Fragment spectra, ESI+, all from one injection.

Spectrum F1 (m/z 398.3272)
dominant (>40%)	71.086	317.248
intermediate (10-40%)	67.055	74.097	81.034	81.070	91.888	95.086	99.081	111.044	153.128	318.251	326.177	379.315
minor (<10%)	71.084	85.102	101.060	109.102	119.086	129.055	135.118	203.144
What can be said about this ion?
Tentative composition C23H44NO4+. Confidence 0.83. Observed at 5.1 min.
Peak assignments: 67.055: C5H7+ | 71.086: C5H11+ | 74.097: C4H12N+ | 81.034: C5H5O+ | 81.070: C6H9+ | 85.102: C6H13+ | 95.086: C7H11+ | 99.081: C6H11O+ | 101.060: C5H9O2+ | 109.102: C8H13+ | 111.044: C6H7O2+ | 119.086: C9H11+ | 129.055: C6H9O3+ | 135.118: C10H15+ | 153.128: C10H17O+ | 203.144: C14H19O+ (C9H25NO3 lost) | 317.248: C21H33O2+ (C2H11NO2 lost)

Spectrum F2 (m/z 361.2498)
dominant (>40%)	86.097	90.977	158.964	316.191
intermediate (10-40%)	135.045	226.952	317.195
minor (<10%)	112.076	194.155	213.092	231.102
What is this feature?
Tentative composition C21H33N2O3+. Observed at 5.1 min.

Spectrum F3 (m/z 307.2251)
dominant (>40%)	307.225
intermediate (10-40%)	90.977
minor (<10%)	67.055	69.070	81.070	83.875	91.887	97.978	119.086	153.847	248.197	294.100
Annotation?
Composition C17H32NaO3+; not identified further. This ion alone may not settle the call. Observed at 5.1 min.

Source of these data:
Organism: Homo sapiens
Acquired on: Q Exactive
Preparation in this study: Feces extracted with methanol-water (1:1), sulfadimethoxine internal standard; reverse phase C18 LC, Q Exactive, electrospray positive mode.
This injection: extract: methanol-water (1:1); material form: aqueous; method: Q Exactive, C18 reverse phase, positive mode; treatment: vegan diet; material: feces
Project: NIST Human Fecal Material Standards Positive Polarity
